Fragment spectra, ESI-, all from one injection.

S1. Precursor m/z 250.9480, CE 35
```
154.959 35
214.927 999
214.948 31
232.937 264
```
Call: Reads as inorganic or metal-containing ion. Retention time: 14.1 min.

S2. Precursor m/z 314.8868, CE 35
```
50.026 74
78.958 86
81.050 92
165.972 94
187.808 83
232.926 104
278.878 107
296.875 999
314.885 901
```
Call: Reads as inorganic or metal-containing ion. Retention time: 14.1 min.

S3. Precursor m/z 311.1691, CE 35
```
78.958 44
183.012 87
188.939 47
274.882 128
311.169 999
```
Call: The ion is C17H27O3S-. A better scan would help confirm this. Retention time: 14.1 min.

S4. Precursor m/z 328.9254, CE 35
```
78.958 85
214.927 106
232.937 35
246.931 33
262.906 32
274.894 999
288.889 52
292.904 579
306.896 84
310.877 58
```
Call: Reads as inorganic or metal-containing ion. Retention time: 14.2 min.

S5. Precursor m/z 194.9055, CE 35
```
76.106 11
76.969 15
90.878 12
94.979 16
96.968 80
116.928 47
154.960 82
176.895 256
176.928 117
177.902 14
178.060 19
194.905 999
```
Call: Reads as inorganic or metal-containing ion. Retention time: 14.2 min.

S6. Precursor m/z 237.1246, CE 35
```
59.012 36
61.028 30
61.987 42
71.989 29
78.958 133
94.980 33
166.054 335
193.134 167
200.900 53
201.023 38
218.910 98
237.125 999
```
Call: Ion formula probably C12H17N2O3-. A better scan would help confirm this. Retention time: 14.4 min.

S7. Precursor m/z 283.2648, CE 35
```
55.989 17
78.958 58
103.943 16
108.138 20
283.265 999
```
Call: The ion is C18H35O2-. Retention time: 14.4 min.

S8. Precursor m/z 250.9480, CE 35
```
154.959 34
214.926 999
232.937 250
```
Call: Reads as inorganic or metal-containing ion. Retention time: 14.5 min.

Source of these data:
Organism or sample type: Mus musculus
Mass spectrometer: Thermo Q Exactive Orbitrap
Genotype: Akita diabetic dam
Time: embryonic day 10
Treatment: 13C-glucose infusion of dam for 3 hours
Health: diabetic pregnancy (hyperglycemic)
Material: fetal heart
Title: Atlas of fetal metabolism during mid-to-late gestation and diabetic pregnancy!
